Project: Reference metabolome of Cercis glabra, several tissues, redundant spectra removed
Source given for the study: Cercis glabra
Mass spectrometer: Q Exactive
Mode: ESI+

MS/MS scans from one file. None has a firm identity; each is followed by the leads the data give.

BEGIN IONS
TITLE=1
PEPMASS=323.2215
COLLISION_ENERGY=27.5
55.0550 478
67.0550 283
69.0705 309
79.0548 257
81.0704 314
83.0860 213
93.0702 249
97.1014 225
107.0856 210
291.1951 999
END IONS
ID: A weak lead: FA 18:4;O2 methyl ester, C19H30O4, [M+H]+. (p = 0.67).
Assigned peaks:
  291.1951: C18H27O3+ (loss of CH4O)
  107.0856: C8H11+
  97.1014: C7H13+
  93.0702: C7H9+
  83.0860: C6H11+
  81.0704: C6H9+
  79.0548: C6H7+
  69.0705: C5H9+
  67.0550: C5H7+
  55.0550: C4H7+

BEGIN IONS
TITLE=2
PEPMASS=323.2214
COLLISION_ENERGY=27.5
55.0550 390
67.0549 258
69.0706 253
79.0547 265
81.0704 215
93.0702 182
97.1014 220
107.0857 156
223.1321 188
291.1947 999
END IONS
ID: A weak lead: FA 18:4;O2 methyl ester, C19H30O4, [M+H]+. (p = 0.68).
Assigned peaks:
  291.1947: C18H27O3+ (loss of CH4O)
  223.1321: C13H19O3+ (loss of C6H12O)
  107.0857: C8H11+
  97.1014: C7H13+
  93.0702: C7H9+
  81.0704: C6H9+
  79.0547: C6H7+
  69.0706: C5H9+
  67.0549: C5H7+
  55.0550: C4H7+

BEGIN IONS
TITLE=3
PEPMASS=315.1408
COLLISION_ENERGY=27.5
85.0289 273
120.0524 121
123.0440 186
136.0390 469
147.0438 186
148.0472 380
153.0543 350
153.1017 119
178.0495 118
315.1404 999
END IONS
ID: Low-mass fragments fit 123.0440 C7H7O2+, 85.0289 C4H5O2+.
